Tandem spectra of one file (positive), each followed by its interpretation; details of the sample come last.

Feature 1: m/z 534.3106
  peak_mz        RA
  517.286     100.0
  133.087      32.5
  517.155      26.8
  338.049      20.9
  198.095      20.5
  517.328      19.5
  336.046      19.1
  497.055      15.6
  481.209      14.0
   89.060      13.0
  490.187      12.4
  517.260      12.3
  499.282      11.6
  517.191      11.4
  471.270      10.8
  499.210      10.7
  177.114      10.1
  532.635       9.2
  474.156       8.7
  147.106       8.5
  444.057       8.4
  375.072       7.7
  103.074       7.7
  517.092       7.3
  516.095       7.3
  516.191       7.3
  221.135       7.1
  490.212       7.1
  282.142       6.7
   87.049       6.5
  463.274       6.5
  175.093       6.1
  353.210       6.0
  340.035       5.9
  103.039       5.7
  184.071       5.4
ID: Losses from the precursor: NH3 to 517.286. Small ions: 103.039 C4H7O3+, 89.060 C4H9O2+. RT 0.3 min.

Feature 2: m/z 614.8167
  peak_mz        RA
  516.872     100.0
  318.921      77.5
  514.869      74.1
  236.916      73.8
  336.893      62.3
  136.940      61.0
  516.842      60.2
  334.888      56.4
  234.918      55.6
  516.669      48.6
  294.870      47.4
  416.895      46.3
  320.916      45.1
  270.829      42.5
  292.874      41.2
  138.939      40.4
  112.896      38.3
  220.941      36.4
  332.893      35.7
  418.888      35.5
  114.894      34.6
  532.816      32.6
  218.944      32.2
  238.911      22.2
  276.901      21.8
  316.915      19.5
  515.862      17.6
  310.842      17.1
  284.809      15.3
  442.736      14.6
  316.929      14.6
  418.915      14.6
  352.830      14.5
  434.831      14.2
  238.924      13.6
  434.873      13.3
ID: Reads as inorganic or metal-containing ion. Confidence 0.80. RT 0.4 min.

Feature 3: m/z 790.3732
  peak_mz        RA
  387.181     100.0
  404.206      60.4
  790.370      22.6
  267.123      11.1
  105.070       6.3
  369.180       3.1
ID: Tentative composition C44H56NO12+. Another ion of the same compound would help confirm this. Confidence 0.58. RT 0.6 min.
Peaks:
  105.070 C8H9+
  267.123 C14H19O5+
  387.181 C22H27O6+
  404.206 C22H30NO6+

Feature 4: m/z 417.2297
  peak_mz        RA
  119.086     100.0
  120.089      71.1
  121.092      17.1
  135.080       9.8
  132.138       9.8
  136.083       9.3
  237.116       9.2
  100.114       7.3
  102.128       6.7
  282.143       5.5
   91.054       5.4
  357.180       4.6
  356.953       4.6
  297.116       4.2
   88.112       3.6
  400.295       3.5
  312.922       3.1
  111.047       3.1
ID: Small ions: 132.138 C7H18NO+, 119.086 C9H11+, 102.128 C6H16N+, 91.054 C7H7+. RT 0.7 min.

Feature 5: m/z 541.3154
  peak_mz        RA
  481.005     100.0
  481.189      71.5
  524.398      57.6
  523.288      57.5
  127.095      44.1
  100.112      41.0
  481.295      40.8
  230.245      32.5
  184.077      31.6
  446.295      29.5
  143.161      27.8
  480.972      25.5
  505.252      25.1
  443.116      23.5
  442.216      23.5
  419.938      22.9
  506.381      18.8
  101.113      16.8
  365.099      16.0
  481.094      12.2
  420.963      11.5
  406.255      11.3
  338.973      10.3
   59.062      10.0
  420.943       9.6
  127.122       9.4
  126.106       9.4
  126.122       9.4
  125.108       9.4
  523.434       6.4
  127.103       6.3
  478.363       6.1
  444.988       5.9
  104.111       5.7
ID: Losses from the precursor: C2H4O2 to 481.295. Small ions: 125.108 C7H13N2+, 100.112 C6H14N+. RT 0.7 min.

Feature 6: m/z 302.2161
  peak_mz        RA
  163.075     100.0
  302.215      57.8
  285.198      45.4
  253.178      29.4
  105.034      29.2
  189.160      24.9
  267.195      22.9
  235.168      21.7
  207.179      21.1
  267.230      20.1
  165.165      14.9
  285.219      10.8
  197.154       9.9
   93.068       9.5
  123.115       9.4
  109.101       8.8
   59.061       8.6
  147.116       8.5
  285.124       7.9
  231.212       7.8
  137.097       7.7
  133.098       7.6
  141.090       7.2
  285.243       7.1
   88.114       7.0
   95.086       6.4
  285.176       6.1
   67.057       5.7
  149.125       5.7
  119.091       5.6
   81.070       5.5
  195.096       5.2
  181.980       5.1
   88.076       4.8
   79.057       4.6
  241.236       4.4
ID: Small ions: 109.101 C8H13+, 95.086 C7H11+, 81.070 C6H9+, 59.061 C2H7N2+. RT 0.8 min.

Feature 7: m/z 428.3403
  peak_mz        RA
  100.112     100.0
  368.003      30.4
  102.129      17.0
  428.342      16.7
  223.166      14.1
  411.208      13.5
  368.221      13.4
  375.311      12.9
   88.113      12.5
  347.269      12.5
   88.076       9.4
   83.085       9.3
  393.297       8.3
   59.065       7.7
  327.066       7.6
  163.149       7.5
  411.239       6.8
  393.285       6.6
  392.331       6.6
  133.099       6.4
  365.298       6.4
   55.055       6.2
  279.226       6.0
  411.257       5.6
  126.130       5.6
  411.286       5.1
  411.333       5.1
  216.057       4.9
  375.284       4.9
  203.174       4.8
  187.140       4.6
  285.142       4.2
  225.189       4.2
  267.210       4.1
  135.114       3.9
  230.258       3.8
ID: Small ions: 163.149 C12H19+, 100.112 C6H14N+, 88.076 C4H10NO+, 83.085 C6H11+. RT 0.8 min.

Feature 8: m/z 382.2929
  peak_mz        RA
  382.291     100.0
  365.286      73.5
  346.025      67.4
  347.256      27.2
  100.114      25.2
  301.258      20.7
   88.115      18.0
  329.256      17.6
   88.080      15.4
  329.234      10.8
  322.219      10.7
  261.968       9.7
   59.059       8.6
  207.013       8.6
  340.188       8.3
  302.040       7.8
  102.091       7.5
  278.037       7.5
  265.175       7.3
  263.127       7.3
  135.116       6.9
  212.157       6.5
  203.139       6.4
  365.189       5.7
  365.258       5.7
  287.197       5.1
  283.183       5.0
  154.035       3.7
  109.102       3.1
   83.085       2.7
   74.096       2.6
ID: Tentative composition C22H40NO4+. This scan alone may not settle the call. RT 0.9 min.

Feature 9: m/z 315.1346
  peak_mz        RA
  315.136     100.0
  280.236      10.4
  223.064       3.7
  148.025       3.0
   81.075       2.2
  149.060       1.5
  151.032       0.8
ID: Tentative composition C17H24KO3+. Another ion of the same compound would help confirm this. RT 0.9 min.

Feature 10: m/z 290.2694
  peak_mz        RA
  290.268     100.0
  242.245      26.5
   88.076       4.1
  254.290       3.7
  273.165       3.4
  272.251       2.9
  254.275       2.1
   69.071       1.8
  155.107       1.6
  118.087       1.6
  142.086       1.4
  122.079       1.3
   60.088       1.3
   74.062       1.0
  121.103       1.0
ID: Tentative composition C16H36NO3+. This scan alone may not settle the call. RT 0.9 min.

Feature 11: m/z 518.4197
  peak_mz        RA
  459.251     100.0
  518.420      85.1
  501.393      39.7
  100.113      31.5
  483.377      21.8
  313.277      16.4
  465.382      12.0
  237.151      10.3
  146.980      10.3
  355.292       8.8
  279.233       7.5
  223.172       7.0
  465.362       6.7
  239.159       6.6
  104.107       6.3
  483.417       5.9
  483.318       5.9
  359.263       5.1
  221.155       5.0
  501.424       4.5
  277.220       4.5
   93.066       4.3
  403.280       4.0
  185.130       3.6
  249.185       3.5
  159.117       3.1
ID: Tentative composition C32H56NO4+. RT 2.3 min.

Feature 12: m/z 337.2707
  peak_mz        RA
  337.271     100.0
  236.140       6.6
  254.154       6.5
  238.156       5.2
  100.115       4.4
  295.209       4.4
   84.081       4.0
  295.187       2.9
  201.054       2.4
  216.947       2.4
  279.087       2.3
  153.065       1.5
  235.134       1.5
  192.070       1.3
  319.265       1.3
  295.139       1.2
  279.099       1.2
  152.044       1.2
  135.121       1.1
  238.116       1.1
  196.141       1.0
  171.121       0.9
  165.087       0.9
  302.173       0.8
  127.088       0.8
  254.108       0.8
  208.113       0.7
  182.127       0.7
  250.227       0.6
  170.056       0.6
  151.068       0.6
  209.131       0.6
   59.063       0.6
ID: Small ions: 84.081 C5H10N+. RT 2.5 min.

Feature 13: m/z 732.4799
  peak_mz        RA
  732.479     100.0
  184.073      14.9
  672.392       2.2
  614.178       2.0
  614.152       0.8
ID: Likely the lipid PS 32:2 (C38H70NO10P, [M+H]+). Confidence 0.82. RT 2.9 min.
Peaks:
  184.073 C5H15NO4P+
  732.479 precursor

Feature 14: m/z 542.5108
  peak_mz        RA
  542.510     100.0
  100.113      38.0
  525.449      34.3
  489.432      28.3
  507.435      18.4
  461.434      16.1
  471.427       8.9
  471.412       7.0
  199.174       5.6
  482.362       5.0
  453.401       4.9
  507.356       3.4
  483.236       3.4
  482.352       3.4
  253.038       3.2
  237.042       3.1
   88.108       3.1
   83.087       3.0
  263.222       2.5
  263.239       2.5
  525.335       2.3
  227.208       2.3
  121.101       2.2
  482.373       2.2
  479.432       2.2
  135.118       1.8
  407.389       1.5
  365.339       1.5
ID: Small ions: 121.101 C9H13+, 100.113 C6H14N+. RT 2.9 min.

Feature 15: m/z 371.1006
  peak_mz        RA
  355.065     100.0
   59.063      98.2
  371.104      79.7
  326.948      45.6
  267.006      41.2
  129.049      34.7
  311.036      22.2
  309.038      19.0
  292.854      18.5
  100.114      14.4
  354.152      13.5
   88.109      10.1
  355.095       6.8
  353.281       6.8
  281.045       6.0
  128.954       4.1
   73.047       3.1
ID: Reads as siloxane background ion. This scan alone may not settle the call. Confidence 0.93. RT 3.0 min.

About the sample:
Run type: pooled QC
Method: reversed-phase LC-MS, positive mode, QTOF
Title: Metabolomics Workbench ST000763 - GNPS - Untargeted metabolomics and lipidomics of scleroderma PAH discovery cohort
